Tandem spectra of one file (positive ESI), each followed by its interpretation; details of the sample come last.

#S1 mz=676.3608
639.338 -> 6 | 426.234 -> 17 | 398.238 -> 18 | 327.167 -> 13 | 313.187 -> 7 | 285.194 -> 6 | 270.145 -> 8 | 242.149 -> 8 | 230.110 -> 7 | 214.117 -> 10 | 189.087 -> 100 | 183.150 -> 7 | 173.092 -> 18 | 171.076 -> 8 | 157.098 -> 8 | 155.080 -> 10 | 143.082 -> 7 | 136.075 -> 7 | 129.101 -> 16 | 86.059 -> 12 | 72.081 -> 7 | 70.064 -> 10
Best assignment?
Ion formula probably C32H50N7O9+. The call may need more than this one scan. (p = 0.61). Retention 3.9 min.
Annotated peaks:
  242.149 C11H20N3O3+
  189.087 C7H13N2O4+
  183.150 C10H19N2O+
  173.092 C7H13N2O3+
  171.076 C7H11N2O3+
  157.098 C7H13N2O2+
  143.082 C6H11N2O2+
  129.101 C6H13N2O+
  86.059 C4H8NO+
  72.081 C4H10N+
  70.064 C4H8N+

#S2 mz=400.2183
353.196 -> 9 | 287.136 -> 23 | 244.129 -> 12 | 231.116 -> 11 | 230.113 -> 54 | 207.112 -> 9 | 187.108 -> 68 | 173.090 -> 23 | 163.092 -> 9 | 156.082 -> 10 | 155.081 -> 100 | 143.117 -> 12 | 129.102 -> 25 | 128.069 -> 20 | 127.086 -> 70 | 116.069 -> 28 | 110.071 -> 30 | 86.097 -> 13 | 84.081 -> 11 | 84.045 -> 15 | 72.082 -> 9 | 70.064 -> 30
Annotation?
Ion C17H30N5O6+, likely [M+H]+ of C17H29N5O6; structure open. (p = 0.78). Retention 3.0 min.
Possible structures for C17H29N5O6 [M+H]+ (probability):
  0.15 CC(NC(=O)C1CCCN1C(=O)CNC(=O)C(NC(=O)CN)C(C)C)C(=O)O (in silico)
  0.85 something else
Annotated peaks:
  287.136 C11H19N4O5+
  244.129 C10H18N3O4+
  230.113 C9H16N3O4+
  207.112 C11H15N2O2+
  187.108 C8H15N2O3+
  155.081 C7H11N2O2+
  143.117 C7H15N2O+
  129.102 C6H13N2O+
  127.086 C6H11N2O+
  110.071 C5H8N3+
  86.097 C5H12N+
  84.081 C5H10N+
  84.045 C4H6NO+
  72.082 C4H10N+
  70.064 C4H8N+

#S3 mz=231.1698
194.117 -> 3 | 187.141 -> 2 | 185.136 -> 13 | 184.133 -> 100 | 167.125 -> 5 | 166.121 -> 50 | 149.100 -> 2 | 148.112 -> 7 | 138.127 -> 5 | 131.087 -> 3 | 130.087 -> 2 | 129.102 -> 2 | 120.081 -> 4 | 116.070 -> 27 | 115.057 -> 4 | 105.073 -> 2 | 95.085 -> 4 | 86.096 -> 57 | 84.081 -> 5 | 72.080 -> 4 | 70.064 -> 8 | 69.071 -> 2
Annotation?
Ion formula probably C11H23N2O3+. A better scan would help confirm this. (p = 0.80). Retention 2.9 min.
Annotated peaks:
  184.133 C10H18NO2+ (CH5NO lost)
  166.121 C10H16NO+ (CH7NO2 lost)
  148.112 C10H14N+ (CH9NO3 lost)
  138.127 C9H16N+ (C2H7NO3 lost)
  120.081 C8H10N+
  116.070 C5H10NO2+
  86.096 C5H12N+
  84.081 C5H10N+
  72.080 C4H10N+
  70.064 C4H8N+

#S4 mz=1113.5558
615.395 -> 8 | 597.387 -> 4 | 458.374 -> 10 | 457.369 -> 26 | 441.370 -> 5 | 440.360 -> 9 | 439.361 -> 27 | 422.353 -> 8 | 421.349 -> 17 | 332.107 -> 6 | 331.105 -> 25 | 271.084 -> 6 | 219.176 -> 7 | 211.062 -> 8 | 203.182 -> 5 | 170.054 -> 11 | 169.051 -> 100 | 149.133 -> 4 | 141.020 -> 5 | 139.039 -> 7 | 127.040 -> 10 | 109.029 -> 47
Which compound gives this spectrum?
Ion formula probably C53H86NaO23+. This ion alone may not settle the call. (p = 0.82). Retention 5.7 min.
Annotated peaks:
  439.361 C30H47O2+
  331.105 C14H19O9+
  271.084 C12H15O7+
  219.176 C15H23O+
  211.062 C10H11O5+
  203.182 C15H23+
  169.051 C8H9O4+
  141.020 C6H5O4+
  139.039 C7H7O3+
  127.040 C6H7O3+
  109.029 C6H5O2+

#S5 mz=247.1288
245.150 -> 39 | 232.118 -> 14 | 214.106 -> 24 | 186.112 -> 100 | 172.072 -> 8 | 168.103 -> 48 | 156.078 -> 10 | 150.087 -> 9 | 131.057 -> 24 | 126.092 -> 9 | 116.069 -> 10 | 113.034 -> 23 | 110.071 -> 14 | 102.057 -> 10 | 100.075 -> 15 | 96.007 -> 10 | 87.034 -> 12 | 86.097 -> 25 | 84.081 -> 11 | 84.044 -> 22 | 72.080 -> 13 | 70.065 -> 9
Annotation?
Fragments with one fitting formula: 116.069 C5H10NO2+, 102.057 C4H8NO2+, 86.097 C5H12N+, 84.081 C5H10N+, 72.080 C4H10N+, 70.065 C4H8N+. Retention 0.5 min.

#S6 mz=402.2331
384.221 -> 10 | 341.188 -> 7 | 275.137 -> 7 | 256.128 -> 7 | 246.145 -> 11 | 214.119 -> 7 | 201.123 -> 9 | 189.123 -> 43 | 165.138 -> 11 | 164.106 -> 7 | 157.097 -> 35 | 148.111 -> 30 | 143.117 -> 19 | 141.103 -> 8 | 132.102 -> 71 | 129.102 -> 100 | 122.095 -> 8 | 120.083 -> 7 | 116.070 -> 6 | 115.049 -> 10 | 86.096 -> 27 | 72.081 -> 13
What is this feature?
Ion C17H32N5O6+, likely [M+H]+ of C17H31N5O6; structure open. (p = 0.88). Retention 3.4 min.
Possible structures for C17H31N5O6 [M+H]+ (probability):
  0.19 CC(C)CC(NC(=O)CNC(=O)CNC(=O)C(NC(=O)CN)C(C)C)C(=O)O (in silico)
  0.81 something else
Annotated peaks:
  384.221 C17H30N5O5+ (H2O lost)
  246.145 C10H20N3O4+
  214.119 C9H16N3O3+
  201.123 C9H17N2O3+
  189.123 C8H17N2O3+
  165.138 C10H17N2+
  164.106 C10H14NO+
  157.097 C7H13N2O2+
  148.111 C10H14N+
  143.117 C7H15N2O+
  141.103 C7H13N2O+
  132.102 C6H14NO2+
  129.102 C6H13N2O+
  122.095 C8H12N+
  115.049 C4H7N2O2+
  86.096 C5H12N+
  72.081 C4H10N+

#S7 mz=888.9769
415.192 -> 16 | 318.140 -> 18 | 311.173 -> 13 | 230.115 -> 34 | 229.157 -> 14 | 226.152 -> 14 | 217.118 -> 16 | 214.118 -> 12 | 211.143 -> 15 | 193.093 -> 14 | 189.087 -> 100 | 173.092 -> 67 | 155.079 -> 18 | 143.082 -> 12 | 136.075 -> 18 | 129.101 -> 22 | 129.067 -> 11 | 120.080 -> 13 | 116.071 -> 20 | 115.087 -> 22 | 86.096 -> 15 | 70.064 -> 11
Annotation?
Fragments with one fitting formula: 116.071 C5H10NO2+, 115.087 C5H11N2O+, 86.096 C5H12N+, 70.064 C4H8N+. Retention 4.1 min.

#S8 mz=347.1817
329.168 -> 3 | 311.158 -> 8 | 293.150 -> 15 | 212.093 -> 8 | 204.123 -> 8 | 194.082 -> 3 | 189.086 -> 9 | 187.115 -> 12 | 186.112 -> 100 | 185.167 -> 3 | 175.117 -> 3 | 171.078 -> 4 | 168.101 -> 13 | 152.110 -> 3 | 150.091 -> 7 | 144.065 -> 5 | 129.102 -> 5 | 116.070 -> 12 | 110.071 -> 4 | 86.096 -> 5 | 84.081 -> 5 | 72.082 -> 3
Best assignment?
Precursor loses 3 H2O to 293.150. Ranked ion formulas (unconfirmed): C15H27N2O7+ (82% of fragment height). Top candidate: [M+H]+ of C15H26N2O7. If C15H27N2O7+: fragment formulas: 311.158 C15H23N2O5+, 293.150 C15H21N2O4+, 212.093 C10H14NO4+, 204.123 C9H18NO4+, 189.086 C7H13N2O4+, 186.112 C9H16NO3+, 168.101 C9H14NO2+, 150.091 C9H12NO+, 144.065 C6H10NO3+, 129.102 C6H13N2O+, 116.070 C5H10NO2+, 86.096 C5H12N+, 84.081 C5H10N+. Retention 2.9 min.

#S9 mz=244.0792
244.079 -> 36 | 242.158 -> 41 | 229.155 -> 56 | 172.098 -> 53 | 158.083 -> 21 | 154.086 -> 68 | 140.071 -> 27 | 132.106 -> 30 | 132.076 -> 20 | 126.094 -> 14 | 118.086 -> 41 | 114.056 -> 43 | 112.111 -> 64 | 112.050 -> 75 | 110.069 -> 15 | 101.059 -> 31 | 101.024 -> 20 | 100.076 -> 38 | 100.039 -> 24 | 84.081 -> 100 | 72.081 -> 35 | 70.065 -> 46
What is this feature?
Ion C8H15NNaO6+, likely [M+Na]+ of C8H15NO6; structure open. This ion alone may not settle the call. (p = 0.83). Retention 0.3 min.
Annotated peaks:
  244.079 C8H15NNaO6+ (precursor)
  158.083 C7H12NO3+ (CH3NaO3 lost)
  140.071 C7H10NO2+
  118.086 C5H12NO2+
  114.056 C5H8NO2+
  101.059 C5H9O2+
  101.024 C4H5O3+
  100.076 C5H10NO+
  100.039 C4H6NO2+
  84.081 C5H10N+
  72.081 C4H10N+
  70.065 C4H8N+

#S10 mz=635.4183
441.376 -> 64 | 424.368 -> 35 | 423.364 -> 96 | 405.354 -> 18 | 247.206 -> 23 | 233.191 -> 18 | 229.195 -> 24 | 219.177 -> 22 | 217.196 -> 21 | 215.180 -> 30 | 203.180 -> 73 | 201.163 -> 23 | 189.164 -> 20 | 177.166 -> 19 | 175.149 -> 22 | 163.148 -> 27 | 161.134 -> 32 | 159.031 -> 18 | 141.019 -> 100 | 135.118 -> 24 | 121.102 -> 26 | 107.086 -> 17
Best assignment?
Ion C36H59O9+, likely [M+H]+ of C36H58O9; structure open. (p = 0.87). Retention 6.1 min.
Possible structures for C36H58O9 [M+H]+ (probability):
  0.17 soyasapogenol B 3-O-beta-glucuronide, CC1(C)CC(O)C2(C)CCC3(C)C(=CCC4C5(C)CCC(OC6OC(C(=O)O)C(O)C(O)C6O)C(C)(CO)C5CCC43C)C2C1
  0.83 something else
Annotated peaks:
  441.376 C30H49O2+
  423.364 C30H47O+
  247.206 C17H27O+
  233.191 C16H25O+
  229.195 C17H25+
  217.196 C16H25+
  215.180 C16H23+
  203.180 C15H23+
  201.163 C15H21+
  189.164 C14H21+
  177.166 C13H21+
  175.149 C13H19+
  163.148 C12H19+
  161.134 C12H17+
  159.031 C6H7O5+
  141.019 C6H5O4+
  135.118 C10H15+
  121.102 C9H13+
  107.086 C8H11+

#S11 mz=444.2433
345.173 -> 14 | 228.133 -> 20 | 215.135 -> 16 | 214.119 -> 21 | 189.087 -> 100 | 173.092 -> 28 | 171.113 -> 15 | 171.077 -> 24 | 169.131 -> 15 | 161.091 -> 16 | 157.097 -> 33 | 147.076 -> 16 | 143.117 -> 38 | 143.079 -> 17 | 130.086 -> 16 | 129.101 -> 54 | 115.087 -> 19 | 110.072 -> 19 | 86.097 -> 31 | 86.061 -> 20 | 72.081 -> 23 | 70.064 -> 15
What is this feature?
Ion C19H34N5O7+, likely [M+H]+ of C19H33N5O7; structure open. A better scan would help confirm this. (p = 0.72). Retention 3.0 min.
Possible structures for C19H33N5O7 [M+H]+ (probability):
  0.13 CC(C)C(N)C(=O)NCC(=O)NC(C(=O)N1CC(O)CC1C(=O)NCC(=O)O)C(C)C
  0.87 something else
Annotated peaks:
  228.133 C10H18N3O3+
  214.119 C9H16N3O3+
  189.087 C7H13N2O4+
  173.092 C7H13N2O3+
  171.113 C8H15N2O2+
  171.077 C7H11N2O3+
  157.097 C7H13N2O2+
  147.076 C5H11N2O3+
  143.117 C7H15N2O+
  130.086 C6H12NO2+
  129.101 C6H13N2O+
  115.087 C5H11N2O+
  110.072 C5H8N3+
  86.097 C5H12N+
  86.061 C4H8NO+
  72.081 C4H10N+
  70.064 C4H8N+

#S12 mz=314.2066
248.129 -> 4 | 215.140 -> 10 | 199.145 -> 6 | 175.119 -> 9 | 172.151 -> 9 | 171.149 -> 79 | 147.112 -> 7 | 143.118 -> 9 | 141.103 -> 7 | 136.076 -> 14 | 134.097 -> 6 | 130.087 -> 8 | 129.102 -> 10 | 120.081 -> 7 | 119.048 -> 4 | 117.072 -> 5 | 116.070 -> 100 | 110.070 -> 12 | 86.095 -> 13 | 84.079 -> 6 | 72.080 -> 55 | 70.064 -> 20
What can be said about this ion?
Tentatively Val-Val-Pro, CC(C)C(N)C(=O)NC(C(=O)N1CCCC1C(=O)O)C(C)C or a related isomer (C15H27N3O4, [M+H]+). Likely class: Carboxylic acids and derivatives. (p = 0.52). Retention 3.1 min.
Possible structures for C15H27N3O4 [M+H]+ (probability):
  0.41 Val-Val-Pro, CC(C)C(N)C(=O)NC(C(=O)N1CCCC1C(=O)O)C(C)C
  0.59 something else
Annotated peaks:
  215.140 C10H19N2O3+ (C5H9NO lost)
  199.145 C10H19N2O2+
  171.149 C9H19N2O+
  147.112 C6H15N2O2+
  143.118 C7H15N2O+
  141.103 C7H13N2O+
  136.076 C8H10NO+
  134.097 C9H12N+
  130.087 C6H12NO2+
  129.102 C6H13N2O+
  120.081 C8H10N+
  116.070 C5H10NO2+
  110.070 C5H8N3+
  86.095 C5H12N+
  72.080 C4H10N+
  70.064 C4H8N+

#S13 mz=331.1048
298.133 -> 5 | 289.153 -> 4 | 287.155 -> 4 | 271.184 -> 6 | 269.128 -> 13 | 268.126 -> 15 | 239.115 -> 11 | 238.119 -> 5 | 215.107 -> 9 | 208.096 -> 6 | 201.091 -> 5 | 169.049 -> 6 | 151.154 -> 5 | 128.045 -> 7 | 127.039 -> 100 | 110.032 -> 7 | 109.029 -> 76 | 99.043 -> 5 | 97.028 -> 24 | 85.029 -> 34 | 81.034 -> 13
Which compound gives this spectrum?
Ion formula probably C14H19O9+. (p = 0.80). Retention 5.4 min.
Annotated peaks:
  201.091 C13H13O2+
  169.049 C8H9O4+
  127.039 C6H7O3+
  109.029 C6H5O2+
  99.043 C5H7O2+
  97.028 C5H5O2+
  85.029 C4H5O2+
  81.034 C5H5O+

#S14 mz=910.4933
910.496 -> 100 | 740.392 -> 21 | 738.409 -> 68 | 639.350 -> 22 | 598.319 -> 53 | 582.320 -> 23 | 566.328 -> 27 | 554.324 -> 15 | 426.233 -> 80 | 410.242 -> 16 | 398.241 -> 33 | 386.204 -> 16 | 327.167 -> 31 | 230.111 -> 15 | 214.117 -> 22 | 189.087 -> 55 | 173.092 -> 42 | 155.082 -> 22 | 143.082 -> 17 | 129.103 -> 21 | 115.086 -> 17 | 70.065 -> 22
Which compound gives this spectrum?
Fragments with one fitting formula: 115.086 C5H11N2O+, 70.065 C4H8N+. Retention 3.7 min.

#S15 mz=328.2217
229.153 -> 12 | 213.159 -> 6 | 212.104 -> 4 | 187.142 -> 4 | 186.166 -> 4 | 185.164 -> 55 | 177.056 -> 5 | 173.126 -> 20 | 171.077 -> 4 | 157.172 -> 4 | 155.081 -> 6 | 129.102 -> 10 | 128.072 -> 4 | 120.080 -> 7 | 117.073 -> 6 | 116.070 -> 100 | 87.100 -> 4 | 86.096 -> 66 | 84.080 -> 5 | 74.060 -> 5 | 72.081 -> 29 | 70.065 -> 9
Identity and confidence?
Tentatively Leu-Val-Pro, CC(C)CC(N)C(=O)NC(C(=O)N1CCCC1C(=O)O)C(C)C or a related isomer (C16H29N3O4, [M+H]+). Likely class: Carboxylic acids and derivatives. (p = 0.52). Retention 3.3 min.
Possible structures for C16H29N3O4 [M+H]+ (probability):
  0.10 Ile-Val-Pro, CCC(C)C(N)C(=O)NC(C(=O)N1CCCC1C(=O)O)C(C)C
  0.08 Val-Ile-Pro, CCC(C)C(NC(=O)C(N)C(C)C)C(=O)N1CCCC1C(=O)O
  0.06 Leu-Val-Pro, CC(C)CC(N)C(=O)NC(C(=O)N1CCCC1C(=O)O)C(C)C
  0.04 Val-Leu-Pro, CC(C)CC(NC(=O)C(N)C(C)C)C(=O)N1CCCC1C(=O)O
  0.72 something else
Annotated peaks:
  229.153 C11H21N2O3+ (C5H9NO lost)
  213.159 C11H21N2O2+
  212.104 C9H14N3O3+
  185.164 C10H21N2O+
  177.056 C10H9O3+
  155.081 C7H11N2O2+
  129.102 C6H13N2O+
  120.080 C8H10N+
  116.070 C5H10NO2+
  86.096 C5H12N+
  84.080 C5H10N+
  74.060 C3H8NO+
  72.081 C4H10N+
  70.065 C4H8N+

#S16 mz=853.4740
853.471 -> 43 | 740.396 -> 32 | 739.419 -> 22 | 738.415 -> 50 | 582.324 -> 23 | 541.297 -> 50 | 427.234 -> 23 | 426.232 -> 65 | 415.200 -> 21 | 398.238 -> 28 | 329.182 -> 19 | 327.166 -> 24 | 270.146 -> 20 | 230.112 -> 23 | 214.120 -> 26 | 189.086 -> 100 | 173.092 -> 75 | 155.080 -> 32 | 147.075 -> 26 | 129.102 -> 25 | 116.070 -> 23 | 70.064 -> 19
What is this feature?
Fragments with one fitting formula: 147.075 C5H11N2O3+, 116.070 C5H10NO2+, 70.064 C4H8N+. Retention 3.8 min.

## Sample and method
Species: Acinonyx jubatus
MS platform: maXis
Treatment: original diet (Special Beef)
Health: unhealthy
Material: feces
Method: C18 positive ESI maXis
Study: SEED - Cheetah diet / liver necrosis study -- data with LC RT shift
